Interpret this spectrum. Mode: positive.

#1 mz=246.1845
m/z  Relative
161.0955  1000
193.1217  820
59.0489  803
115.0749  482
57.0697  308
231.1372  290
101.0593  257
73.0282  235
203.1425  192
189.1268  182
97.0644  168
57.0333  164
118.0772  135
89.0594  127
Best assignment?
Ion formula probably C16H24NO+. Estimated probability 0.55. It comes off at 2054 s.
Annotated peaks: 57.0333: C3H5O+; 57.0697: C4H9+; 59.0489: C3H7O+; 97.0644: C6H9O+; 118.0772: C9H10+•; 161.0955: C11H13O+; 189.1268: C13H17O+; 203.1425: C14H19O+

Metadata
Sample origin: Archangium primigenium
MS platform: Orbitrap Fusion
Method: Orbitrap Fusion
Dataset: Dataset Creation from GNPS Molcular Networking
Keywords: Archangium
